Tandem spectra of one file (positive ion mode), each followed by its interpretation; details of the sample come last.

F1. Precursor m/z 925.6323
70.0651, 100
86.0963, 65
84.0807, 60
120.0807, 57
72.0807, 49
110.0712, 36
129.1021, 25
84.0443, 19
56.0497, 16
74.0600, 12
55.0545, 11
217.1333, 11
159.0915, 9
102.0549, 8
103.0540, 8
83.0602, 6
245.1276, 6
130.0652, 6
By mass alone: 159.0915 C10H11N2+, 130.0652 C9H8N+, 129.1021 C6H13N2O+, 120.0807 C8H10N+, 110.0712 C5H8N3+, 103.0540 C8H7+, 102.0549 C4H8NO2+, 86.0963 C5H12N+, 84.0807 C5H10N+, 84.0443 C4H6NO+, 83.0602 C4H7N2+, 74.0600 C3H8NO+, 72.0807 C4H10N+, 70.0651 C4H8N+, 56.0497 C3H6N+, 55.0545 C4H7+. RT = 5.0 min

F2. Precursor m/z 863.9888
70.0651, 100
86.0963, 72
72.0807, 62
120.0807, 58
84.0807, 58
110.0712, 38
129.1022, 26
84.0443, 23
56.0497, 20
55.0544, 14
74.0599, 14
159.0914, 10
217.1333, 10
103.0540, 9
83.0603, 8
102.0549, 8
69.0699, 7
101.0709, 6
By mass alone: 159.0914 C10H11N2+, 129.1022 C6H13N2O+, 120.0807 C8H10N+, 110.0712 C5H8N3+, 103.0540 C8H7+, 102.0549 C4H8NO2+, 101.0709 C4H9N2O+, 86.0963 C5H12N+, 84.0807 C5H10N+, 84.0443 C4H6NO+, 83.0603 C4H7N2+, 74.0599 C3H8NO+, 72.0807 C4H10N+, 70.0651 C4H8N+, 69.0699 C5H9+, 56.0497 C3H6N+, 55.0544 C4H7+. RT = 5.1 min

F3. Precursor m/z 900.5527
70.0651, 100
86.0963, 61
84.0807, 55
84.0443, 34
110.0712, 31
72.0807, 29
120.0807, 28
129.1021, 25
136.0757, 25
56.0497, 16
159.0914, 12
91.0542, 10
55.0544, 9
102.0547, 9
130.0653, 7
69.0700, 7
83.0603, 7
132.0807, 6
By mass alone: 159.0914 C10H11N2+, 136.0757 C8H10NO+, 132.0807 C9H10N+, 130.0653 C9H8N+, 129.1021 C6H13N2O+, 120.0807 C8H10N+, 110.0712 C5H8N3+, 102.0547 C4H8NO2+, 91.0542 C7H7+, 86.0963 C5H12N+, 84.0807 C5H10N+, 84.0443 C4H6NO+, 83.0603 C4H7N2+, 72.0807 C4H10N+, 70.0651 C4H8N+, 69.0700 C5H9+, 56.0497 C3H6N+, 55.0544 C4H7+. RT = 5.1 min

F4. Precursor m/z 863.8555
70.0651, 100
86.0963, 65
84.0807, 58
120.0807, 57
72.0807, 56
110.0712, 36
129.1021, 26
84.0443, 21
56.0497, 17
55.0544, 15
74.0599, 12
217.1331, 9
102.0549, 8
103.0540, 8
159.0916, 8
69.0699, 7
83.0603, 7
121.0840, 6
By mass alone: 159.0916 C10H11N2+, 129.1021 C6H13N2O+, 120.0807 C8H10N+, 110.0712 C5H8N3+, 103.0540 C8H7+, 102.0549 C4H8NO2+, 86.0963 C5H12N+, 84.0807 C5H10N+, 84.0443 C4H6NO+, 83.0603 C4H7N2+, 74.0599 C3H8NO+, 72.0807 C4H10N+, 70.0651 C4H8N+, 69.0699 C5H9+, 56.0497 C3H6N+, 55.0544 C4H7+. RT = 5.1 min

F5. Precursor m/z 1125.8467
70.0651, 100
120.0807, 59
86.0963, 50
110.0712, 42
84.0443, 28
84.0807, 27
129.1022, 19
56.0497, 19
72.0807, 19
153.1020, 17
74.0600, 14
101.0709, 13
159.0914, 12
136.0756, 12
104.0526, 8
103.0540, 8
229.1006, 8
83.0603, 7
By mass alone: 159.0914 C10H11N2+, 153.1020 C8H13N2O+, 136.0756 C8H10NO+, 129.1022 C6H13N2O+, 120.0807 C8H10N+, 110.0712 C5H8N3+, 103.0540 C8H7+, 101.0709 C4H9N2O+, 86.0963 C5H12N+, 84.0807 C5H10N+, 84.0443 C4H6NO+, 83.0603 C4H7N2+, 74.0600 C3H8NO+, 72.0807 C4H10N+, 70.0651 C4H8N+, 56.0497 C3H6N+. RT = 5.0 min

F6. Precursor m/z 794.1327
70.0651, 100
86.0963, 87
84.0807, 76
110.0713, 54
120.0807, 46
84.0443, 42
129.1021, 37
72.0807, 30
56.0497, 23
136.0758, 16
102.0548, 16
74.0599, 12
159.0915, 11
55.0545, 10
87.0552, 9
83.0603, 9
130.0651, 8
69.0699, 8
By mass alone: 159.0915 C10H11N2+, 136.0758 C8H10NO+, 130.0651 C9H8N+, 129.1021 C6H13N2O+, 120.0807 C8H10N+, 110.0713 C5H8N3+, 102.0548 C4H8NO2+, 87.0552 C3H7N2O+, 86.0963 C5H12N+, 84.0807 C5H10N+, 84.0443 C4H6NO+, 83.0603 C4H7N2+, 74.0599 C3H8NO+, 72.0807 C4H10N+, 70.0651 C4H8N+, 69.0699 C5H9+, 56.0497 C3H6N+, 55.0545 C4H7+. RT = 5.1 min

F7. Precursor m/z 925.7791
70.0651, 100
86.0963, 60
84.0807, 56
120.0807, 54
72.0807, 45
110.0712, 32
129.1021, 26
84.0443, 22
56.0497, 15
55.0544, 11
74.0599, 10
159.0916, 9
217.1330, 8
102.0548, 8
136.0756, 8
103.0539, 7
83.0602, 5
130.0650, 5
By mass alone: 159.0916 C10H11N2+, 136.0756 C8H10NO+, 130.0650 C9H8N+, 129.1021 C6H13N2O+, 120.0807 C8H10N+, 110.0712 C5H8N3+, 103.0539 C8H7+, 102.0548 C4H8NO2+, 86.0963 C5H12N+, 84.0807 C5H10N+, 84.0443 C4H6NO+, 83.0602 C4H7N2+, 74.0599 C3H8NO+, 72.0807 C4H10N+, 70.0651 C4H8N+, 56.0497 C3H6N+, 55.0544 C4H7+. RT = 5.1 min

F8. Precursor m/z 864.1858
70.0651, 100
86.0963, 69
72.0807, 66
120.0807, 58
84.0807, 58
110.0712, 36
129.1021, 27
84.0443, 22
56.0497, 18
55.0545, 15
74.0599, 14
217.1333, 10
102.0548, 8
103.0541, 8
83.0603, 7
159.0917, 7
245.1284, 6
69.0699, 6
By mass alone: 159.0917 C10H11N2+, 129.1021 C6H13N2O+, 120.0807 C8H10N+, 110.0712 C5H8N3+, 103.0541 C8H7+, 102.0548 C4H8NO2+, 86.0963 C5H12N+, 84.0807 C5H10N+, 84.0443 C4H6NO+, 83.0603 C4H7N2+, 74.0599 C3H8NO+, 72.0807 C4H10N+, 70.0651 C4H8N+, 69.0699 C5H9+, 56.0497 C3H6N+, 55.0545 C4H7+. RT = 5.0 min

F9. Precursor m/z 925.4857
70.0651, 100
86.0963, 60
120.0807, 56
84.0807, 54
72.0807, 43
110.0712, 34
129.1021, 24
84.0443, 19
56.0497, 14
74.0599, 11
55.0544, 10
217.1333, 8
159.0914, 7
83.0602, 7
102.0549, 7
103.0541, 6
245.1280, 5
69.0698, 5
By mass alone: 159.0914 C10H11N2+, 129.1021 C6H13N2O+, 120.0807 C8H10N+, 110.0712 C5H8N3+, 103.0541 C8H7+, 102.0549 C4H8NO2+, 86.0963 C5H12N+, 84.0807 C5H10N+, 84.0443 C4H6NO+, 83.0602 C4H7N2+, 74.0599 C3H8NO+, 72.0807 C4H10N+, 70.0651 C4H8N+, 56.0497 C3H6N+, 55.0544 C4H7+. RT = 5.0 min

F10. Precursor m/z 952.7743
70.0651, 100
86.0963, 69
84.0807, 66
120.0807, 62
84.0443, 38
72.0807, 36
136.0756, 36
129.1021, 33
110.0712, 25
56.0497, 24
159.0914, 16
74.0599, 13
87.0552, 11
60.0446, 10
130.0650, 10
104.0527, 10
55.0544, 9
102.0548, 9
By mass alone: 159.0914 C10H11N2+, 136.0756 C8H10NO+, 130.0650 C9H8N+, 129.1021 C6H13N2O+, 120.0807 C8H10N+, 110.0712 C5H8N3+, 102.0548 C4H8NO2+, 87.0552 C3H7N2O+, 86.0963 C5H12N+, 84.0807 C5H10N+, 84.0443 C4H6NO+, 74.0599 C3H8NO+, 72.0807 C4H10N+, 70.0651 C4H8N+, 60.0446 C2H6NO+, 56.0497 C3H6N+, 55.0544 C4H7+. RT = 5.1 min

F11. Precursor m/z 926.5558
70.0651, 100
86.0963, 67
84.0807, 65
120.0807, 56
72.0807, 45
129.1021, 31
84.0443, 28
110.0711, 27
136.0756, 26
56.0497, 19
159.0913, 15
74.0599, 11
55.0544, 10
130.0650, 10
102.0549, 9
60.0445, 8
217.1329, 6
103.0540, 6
By mass alone: 159.0913 C10H11N2+, 136.0756 C8H10NO+, 130.0650 C9H8N+, 129.1021 C6H13N2O+, 120.0807 C8H10N+, 110.0711 C5H8N3+, 103.0540 C8H7+, 102.0549 C4H8NO2+, 86.0963 C5H12N+, 84.0807 C5H10N+, 84.0443 C4H6NO+, 74.0599 C3H8NO+, 72.0807 C4H10N+, 70.0651 C4H8N+, 60.0445 C2H6NO+, 56.0497 C3H6N+, 55.0544 C4H7+. RT = 5.1 min

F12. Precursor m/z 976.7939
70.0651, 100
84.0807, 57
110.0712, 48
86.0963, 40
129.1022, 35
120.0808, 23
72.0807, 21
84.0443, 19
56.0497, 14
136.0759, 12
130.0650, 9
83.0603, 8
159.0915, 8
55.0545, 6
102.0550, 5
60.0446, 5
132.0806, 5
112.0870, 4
By mass alone: 159.0915 C10H11N2+, 136.0759 C8H10NO+, 132.0806 C9H10N+, 130.0650 C9H8N+, 129.1022 C6H13N2O+, 120.0808 C8H10N+, 110.0712 C5H8N3+, 102.0550 C4H8NO2+, 86.0963 C5H12N+, 84.0807 C5H10N+, 84.0443 C4H6NO+, 83.0603 C4H7N2+, 72.0807 C4H10N+, 70.0651 C4H8N+, 60.0446 C2H6NO+, 56.0497 C3H6N+, 55.0545 C4H7+. RT = 5.0 min

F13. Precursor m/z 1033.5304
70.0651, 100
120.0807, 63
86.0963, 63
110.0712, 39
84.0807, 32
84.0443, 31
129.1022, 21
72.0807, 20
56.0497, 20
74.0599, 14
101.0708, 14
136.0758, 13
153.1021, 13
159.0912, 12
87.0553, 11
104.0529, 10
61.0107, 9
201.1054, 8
By mass alone: 159.0912 C10H11N2+, 153.1021 C8H13N2O+, 136.0758 C8H10NO+, 129.1022 C6H13N2O+, 120.0807 C8H10N+, 110.0712 C5H8N3+, 101.0708 C4H9N2O+, 87.0553 C3H7N2O+, 86.0963 C5H12N+, 84.0807 C5H10N+, 84.0443 C4H6NO+, 74.0599 C3H8NO+, 72.0807 C4H10N+, 70.0651 C4H8N+, 56.0497 C3H6N+. RT = 5.1 min

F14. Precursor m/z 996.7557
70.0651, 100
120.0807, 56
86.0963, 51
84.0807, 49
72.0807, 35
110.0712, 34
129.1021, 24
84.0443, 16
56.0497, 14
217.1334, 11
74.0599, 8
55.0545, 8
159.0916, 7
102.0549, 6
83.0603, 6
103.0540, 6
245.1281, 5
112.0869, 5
By mass alone: 159.0916 C10H11N2+, 129.1021 C6H13N2O+, 120.0807 C8H10N+, 110.0712 C5H8N3+, 103.0540 C8H7+, 102.0549 C4H8NO2+, 86.0963 C5H12N+, 84.0807 C5H10N+, 84.0443 C4H6NO+, 83.0603 C4H7N2+, 74.0599 C3H8NO+, 72.0807 C4H10N+, 70.0651 C4H8N+, 56.0497 C3H6N+, 55.0545 C4H7+. RT = 5.0 min

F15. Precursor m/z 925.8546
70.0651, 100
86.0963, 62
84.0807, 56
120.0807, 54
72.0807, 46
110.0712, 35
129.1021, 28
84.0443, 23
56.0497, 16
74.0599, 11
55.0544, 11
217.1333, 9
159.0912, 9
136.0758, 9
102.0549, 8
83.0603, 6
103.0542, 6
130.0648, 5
By mass alone: 159.0912 C10H11N2+, 136.0758 C8H10NO+, 130.0648 C9H8N+, 129.1021 C6H13N2O+, 120.0807 C8H10N+, 110.0712 C5H8N3+, 103.0542 C8H7+, 102.0549 C4H8NO2+, 86.0963 C5H12N+, 84.0807 C5H10N+, 84.0443 C4H6NO+, 83.0603 C4H7N2+, 74.0599 C3H8NO+, 72.0807 C4H10N+, 70.0651 C4H8N+, 56.0497 C3H6N+, 55.0544 C4H7+. RT = 5.1 min

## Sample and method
Organism: Mus musculus
Acquired on: Q Exactive
Sample metadata: genotype: Baat knockout; extract: 70% methanol; material: liver
Study: BAAT knockout mouse metabolome
